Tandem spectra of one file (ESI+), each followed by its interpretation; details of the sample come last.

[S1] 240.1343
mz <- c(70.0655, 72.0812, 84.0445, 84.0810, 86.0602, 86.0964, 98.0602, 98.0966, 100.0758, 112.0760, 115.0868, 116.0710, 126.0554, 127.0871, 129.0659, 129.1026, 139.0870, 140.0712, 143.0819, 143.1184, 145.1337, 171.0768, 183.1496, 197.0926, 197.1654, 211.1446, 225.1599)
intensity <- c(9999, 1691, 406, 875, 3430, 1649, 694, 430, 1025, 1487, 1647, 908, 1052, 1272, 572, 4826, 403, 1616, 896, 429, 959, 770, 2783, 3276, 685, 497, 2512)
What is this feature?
Ion C11H18N3O3+, likely [M+H]+ of C11H17N3O3; structure open. Likely class: Carboxylic acids and derivatives. A better scan would help confirm this. Retention time: 0.6 min.
Peak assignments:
197.0926 C9H13N2O3+ loss of C2H5N
171.0768 C7H11N2O3+ loss of C4H7N
143.1184 C7H15N2O+ loss of C4H3NO2
143.0819 C6H11N2O2+ loss of C5H7NO
140.0712 C7H10NO2+ loss of C4H8N2O
139.0870 C7H11N2O+ loss of C4H7NO2
129.1026 C6H13N2O+ loss of C5H5NO2
129.0659 C5H9N2O2+ loss of C6H9NO
127.0871 C6H11N2O+ loss of C5H7NO2
126.0554 C6H8NO2+ loss of C5H10N2O
116.0710 C5H10NO2+ loss of C6H8N2O
115.0868 C5H11N2O+ loss of C6H7NO2
112.0760 C6H10NO+ loss of C5H8N2O2
100.0758 C5H10NO+ loss of C6H8N2O2
98.0966 C6H12N+ loss of C5H6N2O3
98.0602 C5H8NO+ loss of C6H10N2O2
86.0964 C5H12N+ loss of C6H6N2O3
86.0602 C4H8NO+ loss of C7H10N2O2
84.0810 C5H10N+ loss of C6H8N2O3
84.0445 C4H6NO+ loss of C7H12N2O2
72.0812 C4H10N+ loss of C7H8N2O3
70.0655 C4H8N+ loss of C7H10N2O3

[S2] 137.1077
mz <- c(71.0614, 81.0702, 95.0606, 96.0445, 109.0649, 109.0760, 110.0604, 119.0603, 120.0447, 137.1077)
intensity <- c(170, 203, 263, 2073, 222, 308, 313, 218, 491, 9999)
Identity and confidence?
The ion is C8H13N2+. A better scan would help confirm this. Retention time: 0.6 min.

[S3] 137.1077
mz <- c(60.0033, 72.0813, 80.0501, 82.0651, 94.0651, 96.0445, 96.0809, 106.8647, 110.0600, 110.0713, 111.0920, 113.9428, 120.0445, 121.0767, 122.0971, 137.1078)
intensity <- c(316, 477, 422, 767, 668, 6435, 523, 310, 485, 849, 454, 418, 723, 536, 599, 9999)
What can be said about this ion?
Tentative composition C8H13N2+. Retention time: 0.6 min.

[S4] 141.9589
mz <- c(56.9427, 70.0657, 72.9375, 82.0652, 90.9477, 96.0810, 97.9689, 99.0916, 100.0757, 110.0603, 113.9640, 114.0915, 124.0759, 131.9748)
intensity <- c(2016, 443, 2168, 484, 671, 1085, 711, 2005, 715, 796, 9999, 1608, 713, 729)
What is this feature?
Probably not a sample metabolite as such: iron adduct ion, FeC3H4NO2+. Retention time: 0.6 min.

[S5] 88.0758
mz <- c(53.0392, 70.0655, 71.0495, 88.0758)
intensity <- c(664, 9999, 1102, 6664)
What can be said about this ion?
Ion C4H10NO+, likely [M+H]+ of C4H9NO; structure open. A better scan would help confirm this. Retention time: 0.7 min.
Peak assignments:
88.0758 precursor
71.0495 C4H7O+ loss of NH3
70.0655 C4H8N+ loss of H2O
53.0392 C4H5+ loss of H2O + NH3
Ranked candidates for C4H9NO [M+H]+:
0.12 3-iminobutan-2-ol, CC(=N)C(C)O
0.07 4-iminobutan-2-ol, CC(O)CC=N
0.05 4-iminobutan-1-ol, N=CCCCO
0.76 something else

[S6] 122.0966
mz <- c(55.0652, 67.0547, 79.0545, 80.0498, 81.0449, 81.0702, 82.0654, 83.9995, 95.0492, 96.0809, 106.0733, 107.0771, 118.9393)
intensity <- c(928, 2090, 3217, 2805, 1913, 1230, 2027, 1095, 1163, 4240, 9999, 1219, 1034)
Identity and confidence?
Ion C8H12N+, likely [M+H]+ of C8H11N; structure open. Some main peaks are unassigned, so the spectrum may be mixed. Retention time: 0.7 min.

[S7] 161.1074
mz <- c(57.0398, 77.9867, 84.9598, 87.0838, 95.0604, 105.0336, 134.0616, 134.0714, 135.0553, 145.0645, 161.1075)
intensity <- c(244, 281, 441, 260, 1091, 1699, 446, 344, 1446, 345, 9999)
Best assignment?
The ion is C10H13N2+. A better scan would help confirm this. Retention time: 0.7 min.

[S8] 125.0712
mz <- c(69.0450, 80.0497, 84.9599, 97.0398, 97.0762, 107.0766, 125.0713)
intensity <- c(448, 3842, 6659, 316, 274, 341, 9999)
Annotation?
Tentative composition C6H9N2O+. Retention time: 0.7 min.

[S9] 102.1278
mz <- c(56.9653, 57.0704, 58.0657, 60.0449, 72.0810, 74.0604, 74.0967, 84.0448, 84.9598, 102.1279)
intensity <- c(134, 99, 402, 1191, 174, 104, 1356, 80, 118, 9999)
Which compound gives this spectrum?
Likely Triethylamine, CCN(CC)CC (C6H15N, [M+H]+). Likely class: Organonitrogen compounds. Retention time: 0.7 min.
Peak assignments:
102.1279 precursor
74.0967 C4H12N+ loss of C2H4
72.0810 C4H10N+ loss of C2H6
58.0657 C3H8N+ loss of C3H8
57.0704 C4H9+ loss of C2H7N
Ranked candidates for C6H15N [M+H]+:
0.81 Triethylamine, CCN(CC)CC
0.19 something else

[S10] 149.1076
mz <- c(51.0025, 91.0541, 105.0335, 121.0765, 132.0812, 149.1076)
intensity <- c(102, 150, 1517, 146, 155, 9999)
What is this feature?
The ion is C9H13N2+. Retention time: 0.7 min.

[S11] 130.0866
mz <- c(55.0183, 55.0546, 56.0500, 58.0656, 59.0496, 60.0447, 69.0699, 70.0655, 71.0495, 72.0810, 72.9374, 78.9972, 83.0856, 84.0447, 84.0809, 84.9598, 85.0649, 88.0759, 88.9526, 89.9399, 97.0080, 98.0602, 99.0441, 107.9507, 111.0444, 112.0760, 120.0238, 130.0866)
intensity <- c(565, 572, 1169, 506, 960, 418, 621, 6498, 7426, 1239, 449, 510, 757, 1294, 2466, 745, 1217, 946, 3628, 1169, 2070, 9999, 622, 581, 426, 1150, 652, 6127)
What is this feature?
Ion C6H12NO2+, likely [M+H]+ of C6H11NO2; structure open. Retention time: 0.7 min.
Peak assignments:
130.0866 precursor
112.0760 C6H10NO+ loss of H2O
99.0441 C5H7O2+ loss of CH5N
98.0602 C5H8NO+ loss of CH4O
88.0759 C4H10NO+ loss of C2H2O
85.0649 C5H9O+ loss of CH3NO
84.0809 C5H10N+ loss of CH2O2
84.0447 C4H6NO+ loss of C2H6O
72.0810 C4H10N+ loss of C2H2O2
71.0495 C4H7O+ loss of C2H5NO
70.0655 C4H8N+ loss of C2H4O2
69.0699 C5H9+ loss of CH3NO2
60.0447 C2H6NO+ loss of C4H6O
59.0496 C3H7O+ loss of C3H5NO
58.0656 C3H8N+ loss of C3H4O2
56.0500 C3H6N+ loss of C3H6O2
55.0546 C4H7+ loss of C2H5NO2
55.0183 C3H3O+ loss of C3H9NO

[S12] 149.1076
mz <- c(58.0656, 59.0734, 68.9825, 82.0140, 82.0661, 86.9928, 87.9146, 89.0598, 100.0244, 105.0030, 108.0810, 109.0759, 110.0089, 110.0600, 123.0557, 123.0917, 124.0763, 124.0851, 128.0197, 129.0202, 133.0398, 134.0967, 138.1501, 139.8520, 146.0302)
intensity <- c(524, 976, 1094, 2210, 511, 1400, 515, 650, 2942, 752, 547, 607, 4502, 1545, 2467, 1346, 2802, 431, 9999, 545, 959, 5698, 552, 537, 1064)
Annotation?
The ion is C9H13N2+. A better scan would help confirm this. Some main peaks are unassigned, so the spectrum may be mixed. Retention time: 0.7 min.

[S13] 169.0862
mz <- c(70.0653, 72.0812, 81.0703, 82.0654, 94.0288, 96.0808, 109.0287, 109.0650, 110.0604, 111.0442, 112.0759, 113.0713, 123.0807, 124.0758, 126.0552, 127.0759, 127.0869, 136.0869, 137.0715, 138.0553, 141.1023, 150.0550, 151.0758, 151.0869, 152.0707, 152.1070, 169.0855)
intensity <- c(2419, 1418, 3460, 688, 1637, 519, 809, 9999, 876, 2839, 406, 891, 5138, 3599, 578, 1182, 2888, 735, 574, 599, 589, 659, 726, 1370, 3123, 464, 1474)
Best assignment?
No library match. Formula: undetermined. Mass differences fit C2H2O to 127.0759, CH2O2 to 123.0807, C2H4O2 to 109.0650. By mass alone: 151.0758 C9H11O2+, 138.0553 C7H8NO2+, 137.0715 C7H9N2O+, 136.0869 C7H10N3+, 127.0869 C6H11N2O+, 127.0759 C7H11O2+, 126.0552 C6H8NO2+, 124.0758 C7H10NO+, 123.0807 C8H11O+, 113.0713 C5H9N2O+, 111.0442 C6H7O2+, 110.0604 C6H8NO+, 109.0650 C7H9O+, 109.0287 C6H5O2+, 96.0808 C6H10N+, 94.0288 C5H4NO+, 81.0703 C6H9+. Retention time: 0.7 min.

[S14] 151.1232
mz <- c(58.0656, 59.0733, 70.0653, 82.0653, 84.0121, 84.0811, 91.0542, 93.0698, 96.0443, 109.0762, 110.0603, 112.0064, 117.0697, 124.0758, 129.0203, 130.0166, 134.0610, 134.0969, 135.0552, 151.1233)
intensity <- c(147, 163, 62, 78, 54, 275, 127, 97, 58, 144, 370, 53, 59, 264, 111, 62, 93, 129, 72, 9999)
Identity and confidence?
The ion is C9H15N2+. Retention time: 0.7 min.
Peak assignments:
151.1233 precursor
134.0969 C9H12N+ loss of NH3
109.0762 C6H9N2+ loss of C3H6
93.0698 C7H9+ loss of C2H6N2
91.0542 C7H7+ loss of C2H8N2
84.0811 C5H10N+ loss of C4H5N
82.0653 C5H8N+ loss of C4H7N
70.0653 C4H8N+ loss of C5H7N
58.0656 C3H8N+ loss of C6H7N
Ranked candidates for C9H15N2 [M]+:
0.14 trimethyl(pyridin-2-ylmethyl)azanium, C[N+](C)(C)Cc1ccccn1
0.86 something else

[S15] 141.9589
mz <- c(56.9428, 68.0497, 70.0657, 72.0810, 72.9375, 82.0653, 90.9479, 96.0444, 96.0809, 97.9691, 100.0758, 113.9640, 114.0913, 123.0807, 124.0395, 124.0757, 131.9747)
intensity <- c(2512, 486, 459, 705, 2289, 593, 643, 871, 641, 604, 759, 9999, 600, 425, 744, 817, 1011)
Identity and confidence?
Likely inorganic or metal-containing ion. Retention time: 0.8 min.

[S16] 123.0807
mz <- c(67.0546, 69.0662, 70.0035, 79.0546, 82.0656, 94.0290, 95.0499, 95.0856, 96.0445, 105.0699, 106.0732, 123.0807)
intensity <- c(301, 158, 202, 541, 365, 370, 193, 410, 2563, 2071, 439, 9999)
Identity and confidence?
Ion C8H11O+, likely [M+H]+ of C8H10O; structure open. Retention time: 0.8 min.

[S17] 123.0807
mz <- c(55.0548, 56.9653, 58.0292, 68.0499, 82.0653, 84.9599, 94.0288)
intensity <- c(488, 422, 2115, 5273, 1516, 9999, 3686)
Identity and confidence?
The ion is C8H11O+. A better scan would help confirm this. Some main peaks are unassigned, so the spectrum may be mixed. Retention time: 0.8 min.

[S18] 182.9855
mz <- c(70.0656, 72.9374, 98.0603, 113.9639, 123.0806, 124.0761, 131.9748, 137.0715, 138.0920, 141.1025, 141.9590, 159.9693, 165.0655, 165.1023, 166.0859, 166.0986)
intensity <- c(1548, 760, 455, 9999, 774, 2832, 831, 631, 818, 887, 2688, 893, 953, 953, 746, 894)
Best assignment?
Probably not a sample metabolite as such: iron adduct ion, FeC5H7N2O2+. Retention time: 0.8 min.

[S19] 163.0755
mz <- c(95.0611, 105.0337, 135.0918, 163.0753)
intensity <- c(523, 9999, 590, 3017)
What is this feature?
Ion C10H11O2+, likely [M+H]+ of C10H10O2; structure open. A better scan would help confirm this. Retention time: 0.8 min.
Peak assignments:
163.0753 precursor
105.0337 C7H5O+ loss of C3H6O
Ranked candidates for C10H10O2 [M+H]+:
0.22 Allyl benzoate, C=CCOC(=O)c1ccccc1
0.06 Benzoylacetone, CC(=O)CC(=O)c1ccccc1
0.04 1-(7-methoxycyclohepta-1,3,4,6-tetraen-1-yl)ethanone, COC1=CC=C=CC=C1C(C)=O
0.68 something else

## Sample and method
Sample origin: Homo sapiens
Mass spectrometer: Q Exactive
Preparation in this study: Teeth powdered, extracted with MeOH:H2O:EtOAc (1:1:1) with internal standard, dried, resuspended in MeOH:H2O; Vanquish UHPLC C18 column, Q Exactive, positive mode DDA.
This injection: treatment: hydrogen peroxide bleaching; material: tooth crown (enamel and dentin); method: C18 LC-MS/MS positive mode DDA, Q Exactive
Study: phase 3 300 human teeth samples
